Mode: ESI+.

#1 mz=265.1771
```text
93.0683=7.5
95.0823=7.1
111.1167=8.4 "C8H15+ (loss of C6H11NaO3)"
133.0974=9.9
145.0235=5.3
162.1370=6.8
163.1502=6.2
188.9238=6.5
196.0661=14.0
198.0987=7.5
265.1766=100.0 "C14H26NaO3+ (precursor)"
```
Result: C14H26NaO3+; most likely C14H26O3 as [M+Na]+. No structure assigned. Another ion of the same compound would help confirm this. Confidence 0.91. RT 5.6 min.

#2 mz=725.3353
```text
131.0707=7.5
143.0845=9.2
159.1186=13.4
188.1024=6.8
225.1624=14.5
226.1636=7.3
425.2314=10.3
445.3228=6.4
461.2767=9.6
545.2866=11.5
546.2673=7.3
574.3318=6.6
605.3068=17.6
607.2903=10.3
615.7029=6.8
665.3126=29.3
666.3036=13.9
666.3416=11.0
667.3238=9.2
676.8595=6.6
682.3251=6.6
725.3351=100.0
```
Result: Tentative composition C34H54NaO15+. This scan alone may not settle the call. RT 5.6 min.

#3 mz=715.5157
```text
115.0752=13.6 "C6H11O2+"
117.0899=100.0 "C6H13O2+"
118.0949=9.1
133.0974=8.8
144.0792=7.3
175.1324=59.0 "C9H19O3+"
176.1356=11.0
179.0835=5.6
213.1128=6.8 "C11H17O4+"
233.1755=27.8 "C12H25O4+"
234.1788=6.6
291.2159=20.1 "C15H31O5+"
309.2330=7.1
326.2692=5.3
349.2537=7.9 "C25H33O+"
371.1678=10.7 "C18H27O8+"
465.3356=7.7
523.3885=9.4
524.3867=8.2
686.0497=5.4
713.3992=7.3
715.5186=9.0 "C36H75O13+ (precursor)"
```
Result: [M+H]+ of C36H74O13; best candidate, uncertain: PPG (12), CC(O)COC(C)COC(C)COC(C)COC(C)COC(C)COC(C)COC(C)COC(C)COC(C)COC(C)COC(C)CO. Confidence 0.67. RT 5.6 min.
Possible structures for C36H74O13 [M+H]+ (probability): PPG (12), CC(O)COC(C)COC(C)COC(C)COC(C)COC(C)COC(C)COC(C)COC(C)COC(C)COC(C)COC(C)CO (67%); none of these (33%)

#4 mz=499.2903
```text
89.0611=13.4
95.0846=15.0 "C7H11+"
119.0855=9.9 "C9H11+"
137.1331=11.3 "C10H17+"
145.1033=11.7
146.1096=11.0 "C11H14+•"
155.1431=100.0 "C10H19O+"
156.1501=10.3
173.1540=22.8 "C10H21O2+"
185.1351=11.5
193.1633=9.9
201.1633=10.6 "C15H21+"
259.2209=14.3
261.1806=11.3
319.2295=10.3
323.1768=10.3
375.2183=11.7
379.2485=14.8 "C22H35O5+ (loss of C4H8O4)"
437.2048=15.5
496.2605=11.0
497.2344=68.1
499.2946=8.9 "C26H43O9+ (precursor)"
```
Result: Tentative composition C26H43O9+. Confidence 0.58. RT 5.6 min.
Possible structures for C26H42O9 [M+H]+ (probability): CC1(C(=O)OC2OC(CO)C(O)C(O)C2O)CCCC2(C)C3CCC4CC3(CCC12)CC4(O)CO (14%); none of these (86%)

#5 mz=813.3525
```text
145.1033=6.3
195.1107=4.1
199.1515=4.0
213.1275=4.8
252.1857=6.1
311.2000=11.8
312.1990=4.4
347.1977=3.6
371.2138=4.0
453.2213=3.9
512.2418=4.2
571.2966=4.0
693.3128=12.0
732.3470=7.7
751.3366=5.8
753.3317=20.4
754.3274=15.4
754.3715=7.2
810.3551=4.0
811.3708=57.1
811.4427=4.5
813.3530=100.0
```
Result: Mass differences fit C2H4O2 to 753.3317. Formula: undetermined. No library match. RT 5.7 min.

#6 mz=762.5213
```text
89.0592=5.6 "C4H9O2+"
133.0866=5.6
177.1110=4.1
199.1689=100.0 "C12H23O2+"
200.1717=12.0
745.5016=4.9
746.5073=4.7
762.5217=59.3 "C36H76NO15+ (precursor)"
```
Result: [M+NH4]+ of C36H72O15, probably CCCCCCCCCC(=O)OCCOCCOCCOCCOCCOCCOCCOCCOCCOCCOCCOCCOCCO. Likely class: Fatty Acyls. Confidence 0.73. RT 5.7 min.
Possible structures for C36H72O15 [M+NH4]+ (probability): CCCCCCCCCC(=O)OCCOCCOCCOCCOCCOCCOCCOCCOCCOCCOCCOCCOCCO (73%); none of these (27%)

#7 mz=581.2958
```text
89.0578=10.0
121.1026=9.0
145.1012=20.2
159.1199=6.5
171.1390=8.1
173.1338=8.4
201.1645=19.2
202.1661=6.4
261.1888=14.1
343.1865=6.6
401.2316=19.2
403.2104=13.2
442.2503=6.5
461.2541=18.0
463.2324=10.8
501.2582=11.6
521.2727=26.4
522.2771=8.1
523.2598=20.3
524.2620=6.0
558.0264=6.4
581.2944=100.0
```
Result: Tentative composition C30H45O11+. This scan alone may not settle the call. RT 5.6 min.

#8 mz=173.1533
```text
82.9248=8.6
83.0867=3.8
85.1043=6.7
89.0592=47.2
97.0668=6.3
103.0747=19.6 "C5H11O2+ (loss of C5H10)"
129.0892=5.1
142.0780=8.2
155.9779=7.4
163.9679=6.5
173.1526=100.0 "C10H21O2+ (precursor)"
```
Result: [M+H]+ of C10H20O2; best candidate, uncertain: Capric acid, CCCCCCCCCC(=O)O. Confidence 0.53. RT 5.6 min.
Possible structures for C10H20O2 [M+H]+ (probability): Capric acid, CCCCCCCCCC(=O)O (53%); 1-(1-methoxyprop-1-enoxy)hexane, CC=C(OC)OCCCCCC (3%); none of these (44%)

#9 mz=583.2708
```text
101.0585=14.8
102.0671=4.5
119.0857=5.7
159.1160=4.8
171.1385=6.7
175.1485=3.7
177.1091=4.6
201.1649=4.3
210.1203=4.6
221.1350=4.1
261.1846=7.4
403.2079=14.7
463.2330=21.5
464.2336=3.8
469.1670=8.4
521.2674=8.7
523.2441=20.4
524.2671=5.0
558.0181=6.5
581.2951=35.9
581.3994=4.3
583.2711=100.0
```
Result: Tentative composition C27H44NaO12+. This scan alone may not settle the call. RT 5.6 min.

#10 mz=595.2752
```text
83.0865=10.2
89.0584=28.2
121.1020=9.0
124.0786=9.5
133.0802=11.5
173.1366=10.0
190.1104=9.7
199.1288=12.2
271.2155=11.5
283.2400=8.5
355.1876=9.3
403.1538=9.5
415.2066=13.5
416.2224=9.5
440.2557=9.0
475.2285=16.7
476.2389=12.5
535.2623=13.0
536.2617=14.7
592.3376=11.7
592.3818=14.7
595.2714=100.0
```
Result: Tentative composition C28H44NaO12+. This scan alone may not settle the call. RT 5.6 min.

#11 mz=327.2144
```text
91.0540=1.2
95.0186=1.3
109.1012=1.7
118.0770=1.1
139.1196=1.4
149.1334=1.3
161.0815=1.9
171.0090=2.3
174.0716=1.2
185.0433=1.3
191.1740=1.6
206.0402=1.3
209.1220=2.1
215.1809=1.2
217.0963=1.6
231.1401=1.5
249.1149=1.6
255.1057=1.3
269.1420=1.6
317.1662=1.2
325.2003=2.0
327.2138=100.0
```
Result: Tentative composition C16H32NaO5+. Another ion of the same compound would help confirm this. RT 5.7 min.

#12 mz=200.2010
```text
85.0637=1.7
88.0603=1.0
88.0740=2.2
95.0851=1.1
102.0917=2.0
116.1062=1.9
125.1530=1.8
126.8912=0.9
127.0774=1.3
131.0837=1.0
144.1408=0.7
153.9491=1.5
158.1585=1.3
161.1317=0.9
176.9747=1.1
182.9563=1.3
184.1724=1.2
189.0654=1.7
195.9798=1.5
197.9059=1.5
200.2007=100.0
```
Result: C12H26NO+; most likely C12H25NO as [M+H]+. No structure assigned. RT 5.7 min.

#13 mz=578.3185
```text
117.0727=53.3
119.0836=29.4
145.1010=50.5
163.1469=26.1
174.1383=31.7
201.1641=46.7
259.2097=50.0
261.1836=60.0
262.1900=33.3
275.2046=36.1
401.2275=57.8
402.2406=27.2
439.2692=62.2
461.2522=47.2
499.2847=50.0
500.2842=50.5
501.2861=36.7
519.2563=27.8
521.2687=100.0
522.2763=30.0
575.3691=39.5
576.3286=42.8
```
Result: Tentative composition C27H48NO12+. This scan alone may not settle the call. RT 5.6 min.

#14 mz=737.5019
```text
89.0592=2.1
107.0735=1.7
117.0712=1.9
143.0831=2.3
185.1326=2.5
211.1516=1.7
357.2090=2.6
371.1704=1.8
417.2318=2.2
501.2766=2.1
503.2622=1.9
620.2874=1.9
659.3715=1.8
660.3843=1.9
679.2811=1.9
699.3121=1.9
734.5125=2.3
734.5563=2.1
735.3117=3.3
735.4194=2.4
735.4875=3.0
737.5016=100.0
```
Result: Tentative composition C36H74NaO13+. Another ion of the same compound would help confirm this. RT 5.6 min.

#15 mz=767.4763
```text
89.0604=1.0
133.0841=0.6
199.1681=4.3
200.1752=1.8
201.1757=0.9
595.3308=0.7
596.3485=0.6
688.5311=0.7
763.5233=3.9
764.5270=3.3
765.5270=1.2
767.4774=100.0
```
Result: [M+Na]+ of C36H72O15; best candidate, uncertain: CCCCCCCCCC(=O)OCCOCCOCCOCCOCCOCCOCCOCCOCCOCCOCCOCCOCCO. RT 5.7 min.

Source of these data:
Sample origin: Homo sapiens
MS platform: maXis
Study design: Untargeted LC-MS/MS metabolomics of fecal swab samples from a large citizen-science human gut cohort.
Sample: extract: 90% ethanol, resuspended in 50% methanol; material: feces; clinical group: unhealthy (not otherwise specified)
Data set: AmericanGut3K dataset
